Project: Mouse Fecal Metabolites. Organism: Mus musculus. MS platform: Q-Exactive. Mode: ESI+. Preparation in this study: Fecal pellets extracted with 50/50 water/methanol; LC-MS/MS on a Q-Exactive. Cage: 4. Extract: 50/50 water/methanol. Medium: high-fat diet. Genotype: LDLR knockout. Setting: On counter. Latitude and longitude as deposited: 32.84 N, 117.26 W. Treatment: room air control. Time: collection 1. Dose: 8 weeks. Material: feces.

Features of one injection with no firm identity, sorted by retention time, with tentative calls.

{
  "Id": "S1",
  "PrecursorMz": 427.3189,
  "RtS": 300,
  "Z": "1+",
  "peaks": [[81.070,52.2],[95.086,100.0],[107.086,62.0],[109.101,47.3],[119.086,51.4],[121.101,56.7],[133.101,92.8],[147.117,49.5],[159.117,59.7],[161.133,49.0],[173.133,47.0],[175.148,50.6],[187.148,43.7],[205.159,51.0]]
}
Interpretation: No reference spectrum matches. Ranked ion formulas (unconfirmed): C23H43N2O5+ (100% of fragment height). Fragments with one fitting formula: 173.133 C13H17+, 161.133 C12H17+, 159.117 C12H15+, 147.117 C11H15+, 133.101 C10H13+, 119.086 C9H11+, 109.101 C8H13+, 107.086 C8H11+, 95.086 C7H11+, 81.070 C6H9+.

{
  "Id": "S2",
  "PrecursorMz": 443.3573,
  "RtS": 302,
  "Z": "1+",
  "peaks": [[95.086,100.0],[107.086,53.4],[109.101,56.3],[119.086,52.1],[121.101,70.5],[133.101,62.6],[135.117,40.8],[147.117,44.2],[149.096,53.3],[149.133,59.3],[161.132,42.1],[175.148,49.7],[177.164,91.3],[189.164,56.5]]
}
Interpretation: Tentative composition C25H48NO5+. The selected precursor is its M+1 isotope peak. Confidence 0.80.

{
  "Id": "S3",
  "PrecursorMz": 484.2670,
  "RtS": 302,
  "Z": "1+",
  "peaks": [[57.070,10.7,"C4H9+"],[71.086,8.7,"C5H11+"],[81.070,9.4,"C6H9+"],[88.039,67.6,"C3H6NO2+"],[95.086,14.7,"C7H11+"],[98.984,7.9,"H4O4P+"],[106.050,31.1,"C3H8NO3+"],[109.101,8.3,"C8H13+"],[126.022,10.4],[155.010,36.2,"C3H8O5P+"],[299.257,100.0,"C18H35O3+"],[300.261,21.8],[312.253,8.6,"C18H34NO3+"],[379.225,13.9,"C18H36O6P+"]]
}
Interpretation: A weak lead: LPS 15:0, C21H42NO9P, [M+H]+. Confidence 0.59.

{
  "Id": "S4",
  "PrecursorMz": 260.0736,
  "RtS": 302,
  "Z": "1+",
  "peaks": [[228.048,5.4,"C13H10NOS+"],[244.133,7.6],[245.050,100.0],[246.054,17.4],[247.012,7.4],[260.074,94.2,"C14H14NO2S+ (precursor)"]]
}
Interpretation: Tentative composition C14H14NO2S+. Confidence 0.53.

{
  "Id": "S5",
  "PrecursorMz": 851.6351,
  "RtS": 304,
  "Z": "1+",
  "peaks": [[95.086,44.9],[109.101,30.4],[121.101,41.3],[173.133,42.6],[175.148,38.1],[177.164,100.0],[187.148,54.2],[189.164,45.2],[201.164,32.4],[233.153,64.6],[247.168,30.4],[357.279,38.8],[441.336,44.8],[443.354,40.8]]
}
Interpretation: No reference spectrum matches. No formula scored well. Fragments with one fitting formula: 173.133 C13H17+, 109.101 C8H13+, 95.086 C7H11+.

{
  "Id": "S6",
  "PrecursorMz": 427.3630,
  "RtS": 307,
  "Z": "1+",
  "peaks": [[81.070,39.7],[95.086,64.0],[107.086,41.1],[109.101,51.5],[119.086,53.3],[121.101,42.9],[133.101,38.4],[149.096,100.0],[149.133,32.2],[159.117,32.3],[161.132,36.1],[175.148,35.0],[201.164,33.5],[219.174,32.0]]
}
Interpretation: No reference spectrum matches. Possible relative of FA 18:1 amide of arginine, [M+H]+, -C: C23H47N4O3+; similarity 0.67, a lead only. Ranked ion formulas (unconfirmed): C23H47N4O3+ (100% of fragment height). If right, neutral C23H46N4O3, [M+H]+. If C23H47N4O3+: main product ions: 219.174 C15H23O+, 201.164 C15H21+, 175.148 C13H19+, 161.132 C12H17+, 159.117 C12H15+, 149.133 C11H17+, 149.096 C10H13O+, 133.101 C10H13+, 119.086 C9H11+, 109.101 C8H13+, 107.086 C8H11+, 95.086 C7H11+, 81.070 C6H9+.

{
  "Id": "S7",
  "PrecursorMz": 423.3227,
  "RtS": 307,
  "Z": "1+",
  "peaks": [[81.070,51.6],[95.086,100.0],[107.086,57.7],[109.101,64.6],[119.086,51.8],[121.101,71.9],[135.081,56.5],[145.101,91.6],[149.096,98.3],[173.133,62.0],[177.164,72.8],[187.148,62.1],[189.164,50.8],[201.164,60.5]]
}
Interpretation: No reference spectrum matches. Ranked ion formulas (unconfirmed): C24H43N2O4+ (100% of fragment height). If right, neutral C24H42N2O4, [M+H]+. If C24H43N2O4+: fragment formulas: 201.164 C15H21+, 189.164 C14H21+, 187.148 C14H19+, 177.164 C13H21+, 173.133 C13H17+, 149.096 C10H13O+, 145.101 C11H13+, 135.081 C9H11O+, 119.086 C9H11+, 109.101 C8H13+, 107.086 C8H11+, 95.086 C7H11+, 81.070 C6H9+.

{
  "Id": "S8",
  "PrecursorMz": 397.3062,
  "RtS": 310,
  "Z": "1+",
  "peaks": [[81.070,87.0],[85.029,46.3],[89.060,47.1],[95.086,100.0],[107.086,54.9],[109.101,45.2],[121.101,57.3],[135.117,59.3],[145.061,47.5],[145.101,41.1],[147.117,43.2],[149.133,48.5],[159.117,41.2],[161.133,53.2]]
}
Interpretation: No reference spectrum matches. No formula scored well. Fragments with one fitting formula: 161.133 C12H17+, 159.117 C12H15+, 149.133 C11H17+, 147.117 C11H15+, 145.101 C11H13+, 135.117 C10H15+, 109.101 C8H13+, 107.086 C8H11+, 95.086 C7H11+, 89.060 C4H9O2+, 85.029 C4H5O2+, 81.070 C6H9+.

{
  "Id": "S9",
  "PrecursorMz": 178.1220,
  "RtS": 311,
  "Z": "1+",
  "peaks": [[58.066,21.4,"C3H8N+"],[81.070,6.2,"C6H9+"],[88.022,9.6],[91.054,16.1,"C7H7+"],[95.086,10.0,"C7H11+"],[107.085,6.6,"C8H11+"],[109.102,4.3,"C8H13+"],[119.049,53.0,"C8H7O+"],[119.087,4.2],[120.053,6.5],[121.101,10.7],[155.975,17.0],[161.135,4.0],[178.123,100.0,"C11H16NO+ (precursor)"]]
}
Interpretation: Likely formula C11H16NO ([M]+, ion C11H16NO+). Confidence 0.84.
Candidates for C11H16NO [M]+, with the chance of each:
0.35 (2-formylphenyl)methyl-trimethylazanium, C[N+](C)(C)Cc1ccccc1C=O
0.14 trimethyl(phenacyl)azanium, C[N+](C)(C)CC(=O)c1ccccc1
0.12 (3-formylphenyl)methyl-trimethylazanium, C[N+](C)(C)Cc1cccc(C=O)c1
0.10 (4-formylphenyl)methyl-trimethylazanium, C[N+](C)(C)Cc1ccc(C=O)cc1
0.29 none of these

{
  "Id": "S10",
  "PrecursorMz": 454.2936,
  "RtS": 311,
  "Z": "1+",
  "peaks": [[62.060,30.5,"C2H8NO+"],[81.070,23.6,"C6H9+"],[95.086,82.2,"C7H11+"],[107.086,28.7,"C8H11+"],[109.101,30.2,"C8H13+"],[111.081,31.9,"C7H11O+"],[119.086,23.3,"C9H11+"],[121.101,23.1],[123.081,28.7,"C8H11O+"],[135.117,30.2,"C10H15+"],[161.133,20.0,"C12H17+"],[261.185,25.4],[313.273,100.0,"C19H37O3+"],[314.276,25.3]]
}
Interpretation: Likely formula C26H41NO4 ([M+Na]+, ion C26H41NNaO4+). Another ion of the same compound would help confirm this. Confidence 0.78.

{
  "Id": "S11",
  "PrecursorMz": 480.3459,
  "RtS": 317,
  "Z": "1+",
  "peaks": [[60.081,5.9,"C3H10N+"],[86.096,36.2,"C5H12N+"],[104.107,100.0,"C5H14NO+"],[105.110,4.3],[125.000,21.0,"C2H6O4P+"],[181.026,14.3,"C5H10O5P+"],[184.074,26.8,"C5H15NO4P+"],[240.099,8.4,"C8H19NO5P+"],[480.346,31.1,"C24H51NO6P+ (precursor)"]]
}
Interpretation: Composition C24H51NO6P+; not identified further. Likely class: Glycerophospholipids. This scan alone may not settle the call. Confidence 0.94.

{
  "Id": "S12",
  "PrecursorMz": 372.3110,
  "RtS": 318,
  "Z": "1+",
  "peaks": [[81.070,9.7,"C6H9+"],[95.086,12.3,"C7H11+"],[97.065,11.3,"C6H9O+"],[106.050,7.5,"C3H8NO3+"],[107.086,7.2,"C8H11+"],[109.065,9.9,"C7H9O+"],[109.101,9.9,"C8H13+"],[121.102,8.6],[149.096,100.0,"C10H13O+"],[150.100,7.3],[151.076,32.5,"C9H11O2+"],[189.091,12.0],[191.107,20.7,"C12H15O2+"],[355.264,10.8]]
}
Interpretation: Tentative composition C21H42NO4+. Confidence 0.59.

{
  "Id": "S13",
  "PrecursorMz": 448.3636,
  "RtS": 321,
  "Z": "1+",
  "peaks": [[67.055,34.0,"C5H7+"],[69.070,35.7,"C5H9+"],[81.070,70.4,"C6H9+"],[83.086,34.5,"C6H11+"],[95.086,100.0,"C7H11+"],[97.101,27.1,"C7H13+"],[109.101,62.3,"C8H13+"],[119.086,42.0,"C9H11+"],[121.101,46.8],[123.117,24.7,"C9H15+"],[135.117,58.6,"C10H15+"],[247.242,46.6],[323.168,24.2],[339.290,42.9,"C21H39O3+"]]
}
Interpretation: Tentative composition C24H50NO6+. Confidence 0.68.

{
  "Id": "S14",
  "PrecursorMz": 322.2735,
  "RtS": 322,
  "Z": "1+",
  "peaks": [[62.060,100.0,"C2H8NO+"],[67.055,10.3,"C5H7+"],[69.070,16.8,"C5H9+"],[81.070,18.2,"C6H9+"],[83.086,8.6,"C6H11+"],[88.112,10.7,"C5H14N+"],[93.070,9.8,"C7H9+"],[95.086,18.2,"C7H11+"],[107.086,9.5,"C8H11+"],[109.101,11.4,"C8H13+"],[121.101,10.2],[133.101,7.8,"C10H13+"],[135.117,8.5,"C10H15+"],[219.138,8.6]]
}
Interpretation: A weak lead: NAE 18:3, C20H35NO2, [M+H]+. Confidence 0.95.

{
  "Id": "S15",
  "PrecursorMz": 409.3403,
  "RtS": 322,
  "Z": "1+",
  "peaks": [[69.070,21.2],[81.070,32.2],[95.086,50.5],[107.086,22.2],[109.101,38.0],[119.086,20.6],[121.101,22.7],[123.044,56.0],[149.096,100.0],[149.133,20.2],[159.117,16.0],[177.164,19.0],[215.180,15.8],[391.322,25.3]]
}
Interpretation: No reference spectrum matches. No formula scored well. Fragments with one fitting formula: 159.117 C12H15+, 149.133 C11H17+, 119.086 C9H11+, 109.101 C8H13+, 107.086 C8H11+, 95.086 C7H11+, 81.070 C6H9+, 69.070 C5H9+.

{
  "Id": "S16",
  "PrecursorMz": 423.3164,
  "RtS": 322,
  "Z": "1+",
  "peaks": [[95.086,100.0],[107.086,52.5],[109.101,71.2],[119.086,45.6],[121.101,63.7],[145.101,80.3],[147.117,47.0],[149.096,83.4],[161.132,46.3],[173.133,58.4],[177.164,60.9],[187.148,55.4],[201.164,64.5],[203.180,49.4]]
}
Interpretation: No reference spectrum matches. No formula scored well. Fragments with one fitting formula: 173.133 C13H17+, 161.132 C12H17+, 147.117 C11H15+, 145.101 C11H13+, 119.086 C9H11+, 109.101 C8H13+, 107.086 C8H11+, 95.086 C7H11+.

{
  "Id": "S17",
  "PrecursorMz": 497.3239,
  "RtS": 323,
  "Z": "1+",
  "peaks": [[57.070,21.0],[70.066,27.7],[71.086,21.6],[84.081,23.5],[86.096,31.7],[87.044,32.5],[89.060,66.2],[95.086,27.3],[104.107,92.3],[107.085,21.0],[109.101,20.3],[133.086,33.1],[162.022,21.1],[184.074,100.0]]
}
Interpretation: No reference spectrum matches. No formula scored well. Fragments with one fitting formula: 109.101 C8H13+, 107.085 C8H11+, 104.107 C5H14NO+, 95.086 C7H11+, 89.060 C4H9O2+, 87.044 C4H7O2+, 86.096 C5H12N+, 84.081 C5H10N+, 71.086 C5H11+, 70.066 C4H8N+, 57.070 C4H9+.

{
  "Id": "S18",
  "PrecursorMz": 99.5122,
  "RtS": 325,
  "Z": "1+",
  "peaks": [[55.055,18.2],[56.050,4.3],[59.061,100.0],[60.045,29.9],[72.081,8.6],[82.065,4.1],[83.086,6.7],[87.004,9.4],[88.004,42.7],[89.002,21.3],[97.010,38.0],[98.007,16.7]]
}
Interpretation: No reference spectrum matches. No formula scored well.

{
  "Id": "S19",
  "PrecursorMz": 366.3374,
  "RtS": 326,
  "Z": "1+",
  "peaks": [[67.055,6.1,"C5H7+"],[69.070,6.2,"C5H9+"],[71.086,14.7,"C5H11+"],[81.070,11.0,"C6H9+"],[88.112,100.0,"C5H14N+"],[89.115,6.1],[95.086,12.4,"C7H11+"],[109.101,6.7,"C8H13+"],[348.326,6.7,"C23H42NO+"],[366.337,11.7,"C23H44NO2+ (precursor)"]]
}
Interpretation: Likely formula C23H43NO2 ([M+H]+, ion C23H44NO2+). Confidence 0.84.
Candidates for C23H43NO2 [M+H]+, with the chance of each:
0.23 N-pentyl-11-[(2S,3R)-3-pentyloxiran-2-yl]undec-9-enamide, CCCCCNC(=O)CCCCCCCC=CCC1OC1CCCCC
0.77 none of these

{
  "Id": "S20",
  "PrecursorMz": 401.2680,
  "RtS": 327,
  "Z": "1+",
  "peaks": [[81.070,25.0,"C6H9+"],[95.086,29.7,"C7H11+"],[109.101,18.2,"C8H13+"],[121.101,14.0],[123.117,11.9,"C9H15+"],[135.119,19.5],[137.048,30.8],[149.096,24.1,"C10H13O+"],[149.133,13.9,"C11H17+"],[151.076,100.0,"C9H11O2+"],[184.074,27.9],[191.107,29.3,"C12H15O2+"],[205.122,11.7,"C13H17O2+"],[264.268,11.5]]
}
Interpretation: Likely formula C23H38O4 ([M+Na]+, ion C23H38NaO4+). Another ion of the same compound would help confirm this. Confidence 0.85.

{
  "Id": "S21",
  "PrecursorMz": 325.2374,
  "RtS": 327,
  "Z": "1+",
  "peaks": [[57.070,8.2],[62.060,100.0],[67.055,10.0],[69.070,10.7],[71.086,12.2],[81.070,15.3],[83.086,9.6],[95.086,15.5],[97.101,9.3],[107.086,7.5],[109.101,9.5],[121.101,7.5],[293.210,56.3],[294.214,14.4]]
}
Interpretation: Composition C19H33O4+; not identified further. This scan alone may not settle the call. Some main peaks are unassigned, so the spectrum may be mixed.

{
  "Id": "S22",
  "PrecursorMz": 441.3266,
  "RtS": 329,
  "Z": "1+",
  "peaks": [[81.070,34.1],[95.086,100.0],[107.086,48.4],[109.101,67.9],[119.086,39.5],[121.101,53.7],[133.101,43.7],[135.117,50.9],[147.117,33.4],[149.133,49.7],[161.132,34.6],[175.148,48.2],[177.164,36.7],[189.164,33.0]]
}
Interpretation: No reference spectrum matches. Ranked ion formulas (unconfirmed): C31H41N2+ (100% of fragment height). Fragments with one fitting formula: 161.132 C12H17+, 149.133 C11H17+, 147.117 C11H15+, 135.117 C10H15+, 133.101 C10H13+, 119.086 C9H11+, 109.101 C8H13+, 107.086 C8H11+, 95.086 C7H11+, 81.070 C6H9+.

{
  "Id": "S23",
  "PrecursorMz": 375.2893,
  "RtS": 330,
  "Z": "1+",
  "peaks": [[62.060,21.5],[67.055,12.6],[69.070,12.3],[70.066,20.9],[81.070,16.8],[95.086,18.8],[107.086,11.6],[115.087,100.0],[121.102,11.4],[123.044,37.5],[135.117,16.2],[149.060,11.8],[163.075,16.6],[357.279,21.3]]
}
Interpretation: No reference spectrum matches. No formula scored well. Mass differences fit H2O to 357.279. Fragments with one fitting formula: 135.117 C10H15+, 115.087 C5H11N2O+, 107.086 C8H11+, 95.086 C7H11+, 81.070 C6H9+, 70.066 C4H8N+, 69.070 C5H9+, 67.055 C5H7+, 62.060 C2H8NO+.

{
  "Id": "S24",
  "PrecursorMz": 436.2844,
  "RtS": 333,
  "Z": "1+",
  "peaks": [[57.070,8.1,"C4H9+"],[69.070,19.8,"C5H9+"],[81.070,9.1,"C6H9+"],[89.060,13.1],[95.086,10.3,"C7H11+"],[105.070,44.4,"C8H9+"],[123.044,30.7,"C7H7O2+"],[131.086,8.2,"C10H11+"],[133.086,8.8],[312.159,100.0,"C19H22NO3+"],[313.162,25.1],[368.222,20.0,"C23H30NO3+"],[380.222,9.9,"C24H30NO3+"],[419.353,9.1]]
}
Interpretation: Likely formula C28H37NO3 ([M+H]+, ion C28H38NO3+). Confidence 0.79.

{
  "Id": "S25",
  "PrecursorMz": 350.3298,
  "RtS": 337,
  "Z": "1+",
  "peaks": [[57.070,30.8,"C4H9+"],[62.060,18.5],[69.070,6.2,"C5H9+"],[71.086,35.2,"C5H11+"],[81.070,10.2,"C6H9+"],[85.101,22.6,"C6H13+"],[89.060,89.4],[95.086,10.1,"C7H11+"],[109.101,7.8,"C8H13+"],[133.086,17.6],[151.097,100.0,"C6H15O4+"],[152.100,7.9],[264.268,10.7,"C18H34N+"],[277.215,6.0]]
}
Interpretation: [M+NH4]+ of C19H40O4; a weak lead is 2-[2-(2-tridecoxyethoxy)ethoxy]ethanol, CCCCCCCCCCCCCOCCOCCOCCO or something close to it. Likely class: Organooxygen compounds. Confidence 0.56.
Candidates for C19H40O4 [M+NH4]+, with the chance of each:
0.56 2-[2-(2-tridecoxyethoxy)ethoxy]ethanol, CCCCCCCCCCCCCOCCOCCOCCO
0.07 2-[2-[2-(11-methyldodecoxy)ethoxy]ethoxy]ethanol, CC(C)CCCCCCCCCCOCCOCCOCCO
0.37 none of these

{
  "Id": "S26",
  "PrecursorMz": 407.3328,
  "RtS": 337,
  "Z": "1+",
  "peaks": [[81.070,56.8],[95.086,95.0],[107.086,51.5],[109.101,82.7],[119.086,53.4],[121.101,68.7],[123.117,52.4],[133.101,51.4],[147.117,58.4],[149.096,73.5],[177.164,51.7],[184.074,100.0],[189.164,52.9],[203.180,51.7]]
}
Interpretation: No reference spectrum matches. No formula scored well. Fragments with one fitting formula: 147.117 C11H15+, 133.101 C10H13+, 123.117 C9H15+, 119.086 C9H11+, 109.101 C8H13+, 107.086 C8H11+, 95.086 C7H11+, 81.070 C6H9+.

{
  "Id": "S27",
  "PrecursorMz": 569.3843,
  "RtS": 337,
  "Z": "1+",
  "peaks": [[89.060,91.0],[95.086,27.2,"C7H11+"],[127.039,100.0,"C6H7O3+"],[133.086,60.6],[145.050,25.5,"C6H9O4+"],[147.117,21.0,"C11H15+"],[161.133,22.3,"C12H17+"],[173.133,25.3,"C13H17+"],[175.149,23.8,"C13H19+"],[177.164,20.8,"C13H21+"],[189.164,32.0,"C14H21+"],[203.143,30.5,"C14H19O+"],[203.180,21.5,"C15H23+"],[407.331,19.6,"C29H43O+"]]
}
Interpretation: Tentative composition C35H53O6+. Confidence 0.74.

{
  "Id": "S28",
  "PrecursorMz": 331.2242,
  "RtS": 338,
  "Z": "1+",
  "peaks": [[57.070,4.1,"C4H9+"],[58.066,1.8],[69.070,3.5,"C5H9+"],[71.086,4.3,"C5H11+"],[81.070,3.0,"C6H9+"],[85.101,2.5,"C6H13+"],[89.060,9.9],[91.054,5.6,"C7H7+"],[95.086,2.7,"C7H11+"],[109.101,2.1,"C8H13+"],[119.086,2.2,"C9H11+"],[151.097,5.2],[240.269,2.8],[331.224,100.0,"C21H31O3+ (precursor)"]]
}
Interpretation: Tentative composition C21H31O3+. Confidence 0.54.

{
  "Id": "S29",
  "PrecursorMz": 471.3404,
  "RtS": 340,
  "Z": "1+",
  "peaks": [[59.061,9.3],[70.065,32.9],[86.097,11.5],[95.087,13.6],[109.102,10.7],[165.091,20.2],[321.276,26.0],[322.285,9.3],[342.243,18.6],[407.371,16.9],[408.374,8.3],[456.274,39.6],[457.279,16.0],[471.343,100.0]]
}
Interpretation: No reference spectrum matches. No formula scored well. Fragments with one fitting formula: 109.102 C8H13+, 95.087 C7H11+, 86.097 C5H12N+, 70.065 C4H8N+, 59.061 C2H7N2+.
